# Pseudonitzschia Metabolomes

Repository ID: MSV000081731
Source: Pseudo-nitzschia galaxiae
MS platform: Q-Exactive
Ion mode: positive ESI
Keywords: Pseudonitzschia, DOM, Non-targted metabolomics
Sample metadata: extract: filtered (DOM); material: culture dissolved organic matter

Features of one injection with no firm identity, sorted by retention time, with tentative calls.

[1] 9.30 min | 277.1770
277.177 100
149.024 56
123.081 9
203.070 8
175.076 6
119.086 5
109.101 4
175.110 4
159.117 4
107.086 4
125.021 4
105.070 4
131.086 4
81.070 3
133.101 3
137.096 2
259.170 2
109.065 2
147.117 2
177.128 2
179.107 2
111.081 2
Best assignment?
Tentative composition C15H26NaO3+.

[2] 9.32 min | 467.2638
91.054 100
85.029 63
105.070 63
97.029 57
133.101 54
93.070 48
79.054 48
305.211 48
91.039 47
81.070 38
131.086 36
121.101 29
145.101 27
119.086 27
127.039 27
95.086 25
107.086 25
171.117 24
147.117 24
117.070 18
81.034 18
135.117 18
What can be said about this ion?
Mass differences fit C6H10O5 to 305.211. Peaks explained: 91.054 C7H7+, 85.029 C4H5O2+. Likely the lipid MGMG 16:4 (C25H40O9, [M+H-H2O]+).

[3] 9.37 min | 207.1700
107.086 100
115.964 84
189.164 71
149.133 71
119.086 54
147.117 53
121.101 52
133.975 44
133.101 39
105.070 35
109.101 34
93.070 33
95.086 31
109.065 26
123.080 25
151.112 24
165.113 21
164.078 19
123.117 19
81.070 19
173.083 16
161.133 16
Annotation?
Formula: undetermined. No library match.

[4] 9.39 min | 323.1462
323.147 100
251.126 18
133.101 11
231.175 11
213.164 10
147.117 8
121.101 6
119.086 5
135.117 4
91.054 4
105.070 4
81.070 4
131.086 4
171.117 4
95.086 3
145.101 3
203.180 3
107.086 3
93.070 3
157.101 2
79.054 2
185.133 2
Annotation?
Tentative composition C15H24NaO6+. A better scan would help confirm this.

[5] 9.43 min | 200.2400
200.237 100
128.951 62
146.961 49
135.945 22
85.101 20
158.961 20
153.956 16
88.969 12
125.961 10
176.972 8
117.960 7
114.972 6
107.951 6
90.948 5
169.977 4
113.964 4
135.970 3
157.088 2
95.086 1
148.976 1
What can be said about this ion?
Reads as inorganic or metal-containing ion.

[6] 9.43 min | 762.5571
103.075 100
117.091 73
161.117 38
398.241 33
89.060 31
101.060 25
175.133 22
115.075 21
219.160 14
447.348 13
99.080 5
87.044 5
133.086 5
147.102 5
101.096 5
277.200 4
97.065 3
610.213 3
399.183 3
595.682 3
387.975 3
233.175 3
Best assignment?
By mass alone: 117.091 C6H13O2+, 89.060 C4H9O2+, 87.044 C4H7O2+. Possible markers: 89.060 (polyethylene glycol unit). Formula: undetermined. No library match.

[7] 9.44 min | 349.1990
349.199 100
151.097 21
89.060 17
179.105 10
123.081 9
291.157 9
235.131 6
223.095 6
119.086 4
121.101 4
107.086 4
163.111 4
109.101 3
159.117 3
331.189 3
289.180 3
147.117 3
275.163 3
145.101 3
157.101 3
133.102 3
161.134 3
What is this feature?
Mass differences fit H2O to 331.189. Tentative composition C18H30NaO5+.

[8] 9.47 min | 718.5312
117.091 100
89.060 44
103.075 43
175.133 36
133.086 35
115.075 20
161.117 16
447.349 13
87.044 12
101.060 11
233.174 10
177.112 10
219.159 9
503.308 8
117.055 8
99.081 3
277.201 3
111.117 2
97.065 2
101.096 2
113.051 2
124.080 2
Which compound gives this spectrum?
C35H76NO13+; most likely C35H72O13 as [M+NH4]+. No structure assigned. A better scan would help confirm this.
Ranked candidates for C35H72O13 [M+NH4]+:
- 0.10 CC(O)COC(C)COC(C)COC(C)COC(C)COC(C)COC(C)COC(C)COC(C)COC(C)COC(C)COCCO (in silico)
- 0.04 CC(CO)OCC(C)OCC(C)OCC(C)OCC(C)OCC(C)OCC(C)OCC(C)OCC(C)OCC(C)OCC(C)OCCO (in silico)
- 0.86 other

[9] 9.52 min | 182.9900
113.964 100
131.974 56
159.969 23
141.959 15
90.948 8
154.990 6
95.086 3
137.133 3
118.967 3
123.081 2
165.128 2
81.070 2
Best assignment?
Reads as inorganic or metal-containing ion.

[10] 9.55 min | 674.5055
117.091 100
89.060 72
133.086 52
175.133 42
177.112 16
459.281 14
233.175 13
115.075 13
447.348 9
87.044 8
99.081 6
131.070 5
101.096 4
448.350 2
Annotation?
Fragment formulas: 133.086 C6H13O3+, 117.091 C6H13O2+, 89.060 C4H9O2+. [M+NH4]+ of C33H68O12; probably PPG (11), CC(O)COC(C)COC(C)COC(C)COC(C)COC(C)COC(C)COC(C)COC(C)COC(C)COC(C)CO or a near isomer. Class: Organooxygen compounds.
Ranked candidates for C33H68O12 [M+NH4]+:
- 0.49 PPG (11), CC(O)COC(C)COC(C)COC(C)COC(C)COC(C)COC(C)COC(C)COC(C)COC(C)COC(C)CO
- 0.51 other

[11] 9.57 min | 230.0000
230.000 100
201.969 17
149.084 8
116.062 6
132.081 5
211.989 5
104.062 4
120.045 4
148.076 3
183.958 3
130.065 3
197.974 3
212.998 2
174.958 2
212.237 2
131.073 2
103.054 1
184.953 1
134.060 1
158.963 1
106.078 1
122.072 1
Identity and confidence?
Mass differences fit H2O to 211.989, C2H4 to 201.969, CH4O to 197.974, C2H6O to 183.958. Formula: undetermined. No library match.

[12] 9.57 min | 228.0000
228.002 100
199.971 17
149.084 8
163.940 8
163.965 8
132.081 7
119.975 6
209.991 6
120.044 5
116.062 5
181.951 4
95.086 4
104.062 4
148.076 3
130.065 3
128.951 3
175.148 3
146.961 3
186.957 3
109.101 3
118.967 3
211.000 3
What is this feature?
Main product ions: 209.991 C9H9BrN+, 199.971 C7H7BrNO+, 148.076 C9H10NO+, 132.081 C9H10N+, 120.044 C7H6NO+, 95.086 C7H11+. C9H11BrNO+; most likely C9H10BrNO as [M+H]+. No structure assigned.

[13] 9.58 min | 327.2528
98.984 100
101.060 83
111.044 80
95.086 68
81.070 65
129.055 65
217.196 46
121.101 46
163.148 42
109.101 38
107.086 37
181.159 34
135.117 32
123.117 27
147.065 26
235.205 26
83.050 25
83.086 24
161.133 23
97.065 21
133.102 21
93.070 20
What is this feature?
Ion formula C19H35O4+; adduct and structure open. A better scan would help confirm this.

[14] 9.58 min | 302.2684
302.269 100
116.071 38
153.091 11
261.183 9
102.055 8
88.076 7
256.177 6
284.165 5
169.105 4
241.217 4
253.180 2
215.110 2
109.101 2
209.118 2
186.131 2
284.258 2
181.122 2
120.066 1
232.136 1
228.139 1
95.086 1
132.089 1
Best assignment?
[M+H]+ of C17H35NO3; probably CCCCCCCCCCCCCNC(C(=O)O)C(C)O or a near isomer.
Ranked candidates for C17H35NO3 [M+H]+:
- 0.70 CCCCCCCCCCCCCNC(C(=O)O)C(C)O
- 0.03 3-hydroxy-2-(tetradecylamino)propanoic acid, CCCCCCCCCCCCCCNC(CO)C(=O)O
- 0.27 other

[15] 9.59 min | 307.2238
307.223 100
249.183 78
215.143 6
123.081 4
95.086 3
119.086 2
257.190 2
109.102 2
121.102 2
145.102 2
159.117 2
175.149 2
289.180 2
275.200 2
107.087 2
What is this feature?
C17H32NaO3+; most likely C17H32O3 as [M+Na]+. No structure assigned.
